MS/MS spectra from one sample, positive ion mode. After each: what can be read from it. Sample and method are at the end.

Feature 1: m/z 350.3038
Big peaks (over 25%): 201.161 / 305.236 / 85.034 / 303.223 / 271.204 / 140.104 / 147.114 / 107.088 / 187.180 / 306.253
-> Tentative composition C22H40NO2+. Much of the strong signal is not assigned to this ion. Elutes at 10.2 min.

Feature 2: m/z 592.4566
Big peaks (over 25%): 334.239 [C20H32NO3+] / 352.248 [C20H34NO4+] / 592.450 / 335.243
Mid-size peaks (5 to 25%): 353.252 / 124.008 / 574.441 [C35H60NO5+ loss of H2O] / 575.447 / 556.432 [C35H58NO4+ loss of 2 H2O] / 253.273
-> Tentative composition C35H62NO6+. Elutes at 10.2 min.

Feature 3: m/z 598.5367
Big peaks (over 25%): 312.288 [C19H38NO2+] / 580.528 [C36H70NO4+ loss of H2O] / 294.277 [C19H36NO+]
Mid-size peaks (5 to 25%): 268.262 [C17H34NO+] / 581.531 / 562.517 [C36H68NO3+ loss of 2 H2O] / 313.291 / 596.603 / 295.282 / 563.521
-> C36H72NO5+; most likely C36H71NO5 as [M+H]+. No structure assigned. Elutes at 10.3 min.

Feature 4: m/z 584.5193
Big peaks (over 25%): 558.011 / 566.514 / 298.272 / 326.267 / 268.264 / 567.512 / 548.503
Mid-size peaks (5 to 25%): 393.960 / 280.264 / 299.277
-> Mass differences fit H2O to 566.514, 2 H2O to 548.503. Elutes at 10.3 min.

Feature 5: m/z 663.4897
Big peaks (over 25%): 663.490 [precursor]
Mid-size peaks (5 to 25%): 421.266 [C21H38N2NaO5+] / 576.458 / 422.267 / 577.458
Small peaks (up to 5%): 645.479 [C36H66N2NaO6+ loss of H2O] / 334.235 / 128.032 [C3H7NNaO3+] / 137.070 / 558.448
-> Tentatively Topostin D (D640), CCCCCCCCCCCCCC(CC(=O)NCC(=O)NC(CO)C(=O)O)OC(=O)CCCCCCCCCCCC(C)C or a related isomer (C36H68N2O7, [M+Na]+). Likely class: Carboxylic acids and derivatives. Elutes at 10.4 min.
Possible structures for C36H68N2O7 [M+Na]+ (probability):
  0.30 CC(C)CCCCCCCCCCCC(=O)OC(CCCCCCCCCCC(C)C)CC(=O)NCC(=O)NC(CO)C(=O)O
  0.11 Topostin D (D640), CCCCCCCCCCCCCC(CC(=O)NCC(=O)NC(CO)C(=O)O)OC(=O)CCCCCCCCCCCC(C)C
  0.04 NAGlySer 15:0/16:0, CCCCCCCCCCCCCCC(=O)OC(CCCCCCCC)CCCCCCC(=O)NCC(=O)NC(CO)C(=O)O
  0.03 CC(C)CCCCCCCCCCCC(CC(=O)NCC(=O)NC(CO)C(=O)O)OC(=O)CCCCCCCCCCC(C)C (in silico)
  0.52 other

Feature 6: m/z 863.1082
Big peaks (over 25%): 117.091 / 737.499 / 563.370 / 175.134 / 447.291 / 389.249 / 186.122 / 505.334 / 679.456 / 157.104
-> Unassigned. Elutes at 10.4 min.

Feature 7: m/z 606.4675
Big peaks (over 25%): 606.468 [precursor] / 352.249 / 334.240 / 348.250 [C19H35NNaO3+]
Mid-size peaks (5 to 25%): 570.455 / 335.243 / 589.462 / 353.255 / 351.299 / 336.240 [C16H34NO6+]
-> C34H65NNaO6+; most likely C34H65NO6 as [M+Na]+. No structure assigned. Likely class: Carboxylic acids and derivatives. This ion alone may not settle the call. Elutes at 10.4 min.

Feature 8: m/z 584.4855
Big peaks (over 25%): 326.267 [C19H36NO3+] / 233.224 [C17H29+] / 251.236 [C17H31O+] / 558.015 / 327.270
Mid-size peaks (5 to 25%): 149.132 [C11H17+] / 121.101 [C9H13+] / 135.117 [C10H15+] / 344.278 [C19H38NO4+] / 111.116 [C8H15+]
-> C34H66NO6+; most likely C34H65NO6 as [M+H]+. No structure assigned. Likely class: Carboxylic acids and derivatives. Elutes at 10.5 min.
Possible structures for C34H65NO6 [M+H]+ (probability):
  0.19 CC(C)CCCCCCCCCCCC(CC(=O)NCC(=O)O)OC(=O)CC(O)CCCCCCCCCC(C)C (in silico)
  0.81 other

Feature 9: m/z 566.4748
Big peaks (over 25%): 324.253 [C19H34NO3+] / 231.210 [C17H27+] / 249.220 [C17H29O+] / 95.086 [C7H11+] / 175.147 [C13H19+] / 296.259 [C18H34NO2+] / 278.249 [C18H32NO+] / 342.262 [C19H36NO4+] / 109.101 [C8H13+] / 133.101 [C10H13+]
-> Tentative composition C34H64NO5+. This ion alone may not settle the call. Elutes at 10.5 min.

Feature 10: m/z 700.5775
Big peaks (over 25%): 308.258 [C19H34NO2+] / 395.286 / 413.299 [C22H41N2O5+] / 251.236 [C17H31O+] / 280.262 [C18H34NO+] / 145.061 [C5H9N2O3+]
Mid-size peaks (5 to 25%): 309.260 / 326.267 [C19H36NO3+] / 637.509 [C37H69N2O6+ loss of C2H9NO] / 330.263 [C18H36NO4+]
-> C39H78N3O7+; most likely C39H74N2O7 as [M+NH4]+. No structure assigned. Likely class: Carboxylic acids and derivatives. Elutes at 10.5 min.
Possible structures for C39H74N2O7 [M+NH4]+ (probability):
  0.28 CC(C)CCCCCCCCCCCCCC(=O)OC(CCCCCCCCCCCC(C)C)CC(=O)NCC(=O)NC(CO)C(=O)O
  0.11 CCCCCCCCCCCCCCCCC(=O)OC(CCCCCCCC)CCCCCCCC(=O)NCC(=O)NC(CO)C(=O)O
  0.61 other

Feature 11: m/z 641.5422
Big peaks (over 25%): 115.086 [C5H11N2O+] / 641.542 [precursor] / 365.314 [C22H41N2O2+] / 383.324 [C22H43N2O3+] / 366.301 [C22H40NO3+]
Mid-size peaks (5 to 25%): 116.070 [C5H10NO2+] / 639.560 / 384.328 / 347.304 [C22H39N2O+] / 397.337
-> C37H73N2O6+; most likely C37H72N2O6 as [M+H]+. No structure assigned. Elutes at 10.5 min.
Possible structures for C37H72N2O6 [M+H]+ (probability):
  0.10 CC(C)CCCCCCCCCCCC(CC(=O)NC(CCCN)C(=O)O)OC(=O)CC(O)CCCCCCCCCC(C)C (in silico)
  0.04 CC(C)CCCCCCCCCCCC(O)CC(=O)NC(CCCN)C(=O)OC(CCCCCCCCCC(C)C)CC(=O)O (in silico)
  0.86 other

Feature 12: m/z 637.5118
Big peaks (over 25%): 145.060 [C5H9N2O3+] / 115.086 [C5H11N2O+] / 395.287 [C22H39N2O4+] / 366.299 [C22H40NO3+] / 383.325 [C22H43N2O3+] / 365.314 [C22H41N2O2+] / 129.102 [C6H13N2O+] / 397.341 [C23H45N2O3+] / 116.070 [C5H10NO2+] / 413.298 [C22H41N2O5+]
-> Tentative composition C37H69N2O6+. This ion alone may not settle the call. Elutes at 10.6 min.

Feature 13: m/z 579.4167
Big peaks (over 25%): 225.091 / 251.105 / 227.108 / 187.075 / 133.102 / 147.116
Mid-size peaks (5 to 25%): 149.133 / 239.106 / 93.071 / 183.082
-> Fragments with one fitting formula: 93.071 C7H9+. Candidate ion formulas, none certain: C41H55O2+ (score 0.35, explains 92%). Elutes at 10.6 min.

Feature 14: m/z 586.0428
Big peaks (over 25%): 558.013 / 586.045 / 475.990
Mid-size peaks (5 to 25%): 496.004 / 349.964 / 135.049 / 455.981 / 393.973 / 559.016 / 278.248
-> Mass differences fit C2H4 to 558.013. Candidate ion formulas, none certain: C15H23N3NaO16P2+ (score 0.12, explains 83%). Elutes at 10.6 min.

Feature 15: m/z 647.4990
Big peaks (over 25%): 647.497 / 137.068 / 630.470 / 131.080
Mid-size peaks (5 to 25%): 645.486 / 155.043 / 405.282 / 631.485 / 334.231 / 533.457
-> Mass differences fit NH3 to 630.470. Fragments with one fitting formula: 131.080 C5H11N2O2+. Candidate ion formulas, none certain: C33H67N4O8+ (score 0.10, explains 89%). Elutes at 10.7 min.

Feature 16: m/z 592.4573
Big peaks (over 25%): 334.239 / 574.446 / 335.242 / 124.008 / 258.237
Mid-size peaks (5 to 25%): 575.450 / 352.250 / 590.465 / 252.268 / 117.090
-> Mass differences fit H2O to 574.446. Elutes at 10.7 min.

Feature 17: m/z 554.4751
Big peaks (over 25%): 312.251 [C18H34NO3+] / 237.220 [C16H29O+]
Mid-size peaks (5 to 25%): 330.260 / 219.211 [C16H27+] / 121.101 [C9H13+] / 135.115 [C10H15+] / 313.254 / 123.118 [C9H15+] / 238.223 / 97.101 [C7H13+]
-> Tentatively CC(C)CCCCCCCCCCCC(=O)OC(CCCCCCCCCCC(C)C)CC(=O)NCC(=O)O or a related isomer (C33H63NO5, [M+H]+). Likely class: Carboxylic acids and derivatives. Elutes at 10.7 min.
Possible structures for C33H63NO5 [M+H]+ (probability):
  0.10 CC(C)CCCCCCCCCCCC(=O)OC(CCCCCCCCCCC(C)C)CC(=O)NCC(=O)O
  0.08 Topostin B-553, CCCCCCCCCCCCCC(CC(=O)NCC(=O)O)OC(=O)CCCCCCCCCCCC(C)C
  0.82 other

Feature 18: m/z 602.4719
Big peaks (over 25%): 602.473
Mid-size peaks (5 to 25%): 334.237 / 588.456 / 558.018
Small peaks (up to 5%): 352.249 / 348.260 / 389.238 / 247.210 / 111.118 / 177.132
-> Fragments with one fitting formula: 111.118 C8H15+. Elutes at 10.9 min.

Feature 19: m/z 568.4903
Big peaks (over 25%): 326.268 [C19H36NO3+] / 233.226 [C17H29+] / 327.270 / 344.278 [C19H38NO4+] / 251.236 [C17H31O+] / 121.102 [C9H13+]
Mid-size peaks (5 to 25%): 282.280 [C18H36NO+] / 280.259 / 149.131 [C11H17+] / 135.116 [C10H15+]
-> Tentatively CC(C)CCCCCCCCCCCC(=O)OC(CCCCCCCCCCCC(C)C)CC(=O)NCC(=O)O or a related isomer (C34H65NO5, [M+H]+). Likely class: Carboxylic acids and derivatives. Elutes at 10.9 min.
Possible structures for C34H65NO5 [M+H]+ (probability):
  0.41 CC(C)CCCCCCCCCCCC(=O)OC(CCCCCCCCCCCC(C)C)CC(=O)NCC(=O)O
  0.59 other

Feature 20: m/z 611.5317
Big peaks (over 25%): 115.086 [C5H11N2O+] / 326.267 [C19H36NO3+] / 351.298 [C21H39N2O2+] / 369.309 [C21H41N2O3+] / 611.528 / 352.286 [C21H38NO3+] / 344.277 [C19H38NO4+] / 333.289 [C21H37N2O+] / 116.071 [C5H10NO2+] / 251.238 [C17H31O+]
-> Tentatively NAOrn 15:0/16:0, CCCCCCCCCCCCCCC(=O)OC(CCCCCCCC)CCCCCCC(=O)NC(CCCN)C(=O)O or a related isomer (C36H70N2O5, [M+H]+). Likely class: Carboxylic acids and derivatives. Elutes at 10.9 min.
Possible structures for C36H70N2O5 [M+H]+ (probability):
  0.10 5-amino-2-(7-octadecanoyloxytridecanoylamino)pentanoic acid, CCCCCCCCCCCCCCCCCC(=O)OC(CCCCCC)CCCCCC(=O)NC(CCCN)C(=O)O
  0.09 NAOrn 15:0/16:0, CCCCCCCCCCCCCCC(=O)OC(CCCCCCCC)CCCCCCC(=O)NC(CCCN)C(=O)O
  0.04 5-amino-2-(9-dodecanoyloxynonadecanoylamino)pentanoic acid, CCCCCCCCCCCC(=O)OC(CCCCCCCCCC)CCCCCCCC(=O)NC(CCCN)C(=O)O
  0.03 5-amino-2-(9-decanoyloxyhenicosanoylamino)pentanoic acid, CCCCCCCCCCCCC(CCCCCCCC(=O)NC(CCCN)C(=O)O)OC(=O)CCCCCCCCC
  0.74 other

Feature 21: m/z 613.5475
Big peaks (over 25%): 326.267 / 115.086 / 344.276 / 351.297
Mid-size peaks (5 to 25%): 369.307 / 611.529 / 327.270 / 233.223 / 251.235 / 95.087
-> Fragments with one fitting formula: 115.086 C5H11N2O+, 95.087 C7H11+. Elutes at 10.9 min.

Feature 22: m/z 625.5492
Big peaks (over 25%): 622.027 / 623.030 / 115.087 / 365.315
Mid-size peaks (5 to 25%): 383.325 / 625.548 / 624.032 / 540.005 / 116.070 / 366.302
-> Composition C37H73N2O5+; not identified further. Much of the strong signal is not assigned to this ion. Elutes at 11.0 min.

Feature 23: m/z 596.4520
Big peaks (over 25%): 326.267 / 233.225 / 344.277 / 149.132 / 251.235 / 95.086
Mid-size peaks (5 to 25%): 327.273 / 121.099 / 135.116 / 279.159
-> Unknown. Elutes at 11.0 min.

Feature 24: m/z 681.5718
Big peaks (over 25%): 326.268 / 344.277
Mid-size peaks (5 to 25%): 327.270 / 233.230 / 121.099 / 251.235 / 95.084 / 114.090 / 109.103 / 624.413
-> Fragments with one fitting formula: 109.103 C8H13+. Elutes at 11.0 min.

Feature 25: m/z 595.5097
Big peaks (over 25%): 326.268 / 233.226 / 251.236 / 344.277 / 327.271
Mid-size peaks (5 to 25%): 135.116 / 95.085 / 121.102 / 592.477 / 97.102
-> Fragments with one fitting formula: 97.102 C7H13+. Elutes at 11.1 min.

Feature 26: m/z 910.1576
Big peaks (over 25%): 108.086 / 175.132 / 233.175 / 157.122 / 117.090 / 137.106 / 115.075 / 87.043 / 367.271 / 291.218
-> Fragments with one fitting formula: 87.043 C4H7O2+. Elutes at 11.1 min.

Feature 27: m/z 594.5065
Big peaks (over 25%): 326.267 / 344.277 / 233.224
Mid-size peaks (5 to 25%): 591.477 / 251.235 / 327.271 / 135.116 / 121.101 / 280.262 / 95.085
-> Unknown. Elutes at 11.1 min.

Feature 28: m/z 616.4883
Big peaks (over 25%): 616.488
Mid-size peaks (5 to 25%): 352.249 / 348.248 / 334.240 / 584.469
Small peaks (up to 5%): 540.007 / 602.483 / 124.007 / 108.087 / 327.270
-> Unknown. Elutes at 11.1 min.

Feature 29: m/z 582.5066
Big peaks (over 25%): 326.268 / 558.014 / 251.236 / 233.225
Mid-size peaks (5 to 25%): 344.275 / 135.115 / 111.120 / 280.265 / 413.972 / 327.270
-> No confident match or formula. Elutes at 11.2 min.

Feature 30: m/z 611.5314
Big peaks (over 25%): 351.299 [C21H39N2O2+] / 115.087 [C5H11N2O+] / 369.309 [C21H41N2O3+] / 611.528 / 352.284 [C21H38NO3+] / 357.312 [C20H41N2O3+] / 116.072 [C5H10NO2+]
Mid-size peaks (5 to 25%): 237.218 / 333.287 / 387.319 [C21H43N2O4+]
-> C36H71N2O5+; most likely C36H70N2O5 as [M+H]+. No structure assigned. Likely class: Carboxylic acids and derivatives. Elutes at 11.3 min.
Possible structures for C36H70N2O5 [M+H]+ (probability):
  0.08 CCCCCCCCCCCCCC(CC(=O)NC(CCCN)C(=O)O)OC(=O)CCCCCCCCCCCC(C)C (in silico)
  0.03 CCCCCCCCCCCCCCC(=O)OC(CCCCCCCCCCCCC)CC(=O)NC(CCCN)C(=O)O (in silico)
  0.03 CC(C)CCCCCCCCCCCC(=O)OC(CCCCCCCCCCC(C)C)CC(=O)NC(CCCN)C(=O)O (in silico)
  0.86 other

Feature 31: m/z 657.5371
Big peaks (over 25%): 131.081 [C5H11N2O2+] / 381.308 [C22H41N2O3+] / 382.313 / 399.321 [C22H43N2O4+]
Mid-size peaks (5 to 25%): 363.295 / 657.537 [precursor] / 114.056 [C5H8NO2+] / 149.094 [C5H13N2O3+] / 334.240 / 132.069
-> Tentative composition C37H73N2O7+. Elutes at 11.4 min.

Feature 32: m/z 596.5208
Big peaks (over 25%): 326.268 [C19H36NO3+] / 233.226 [C17H29+]
Mid-size peaks (5 to 25%): 356.224 / 264.228 / 344.281 [C19H38NO4+] / 327.277 / 149.132 [C11H17+] / 280.262 [C18H34NO+] / 374.233 / 109.098
-> C36H70NO5+; most likely C36H69NO5 as [M+H]+. No structure assigned. Likely class: Carboxylic acids and derivatives. This scan alone may not settle the call. Elutes at 11.6 min.
Possible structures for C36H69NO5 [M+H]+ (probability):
  0.26 CC(C)CCCCCCCCCCCCCC(=O)OC(CCCCCCCCCCCC(C)C)CC(=O)NCC(=O)O
  0.05 2-(9-heptadecanoyloxyheptadecanoylamino)acetic acid, CCCCCCCCCCCCCCCCC(=O)OC(CCCCCCCC)CCCCCCCC(=O)NCC(=O)O
  0.69 other

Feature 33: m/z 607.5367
Big peaks (over 25%): 115.086 [C5H11N2O+] / 365.314 [C22H41N2O2+]
Mid-size peaks (5 to 25%): 383.325 [C22H43N2O3+] / 347.305 [C22H39N2O+] / 366.317 / 351.295 / 141.065 [C6H9N2O2+] / 319.303 [C22H39O+] / 384.329 / 352.286 [C21H38NO3+]
-> C37H71N2O4+; most likely C37H72N2O5 as [M+H-H2O]+. No structure assigned. Likely class: Carboxylic acids and derivatives. Elutes at 11.6 min.
Possible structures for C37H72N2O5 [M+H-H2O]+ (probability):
  0.13 Ornithine-containing lipid, CC(C)CCCCCCCCCCCC(=O)OC(CCCCCCCCCCCC(C)C)CC(=O)NC(CCCN)C(=O)O
  0.87 other

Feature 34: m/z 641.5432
Big peaks (over 25%): 115.086 [C5H11N2O+] / 365.314 [C22H41N2O2+] / 641.541 [precursor] / 383.325 [C22H43N2O3+] / 366.300 [C22H40NO3+] / 639.563 / 397.343 [C23H45N2O3+] / 116.072 [C5H10NO2+] / 624.455 / 326.268 [C19H36NO3+]
-> C37H73N2O6+; most likely C37H72N2O6 as [M+H]+. No structure assigned. This scan alone may not settle the call. Elutes at 11.6 min.
Possible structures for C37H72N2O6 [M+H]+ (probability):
  0.08 CC(C)CCCCCCCCCCCC(CC(=O)NC(CCCN)C(=O)O)OC(=O)CC(O)CCCCCCCCCC(C)C (in silico)
  0.03 CC(C)CCCCCCCCCCCC(O)CC(=O)NC(CCCN)C(=O)OC(CCCCCCCCCC(C)C)CC(=O)O (in silico)
  0.89 other

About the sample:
Source given for the study: environmental samples
MS platform: maXis
Preparation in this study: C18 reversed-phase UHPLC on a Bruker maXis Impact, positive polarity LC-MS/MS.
Material: bacterial isolate
Setting: cave
Study: Cave Bacteria Metabolic Profiling
Tags: Cave Bacteria
Accession: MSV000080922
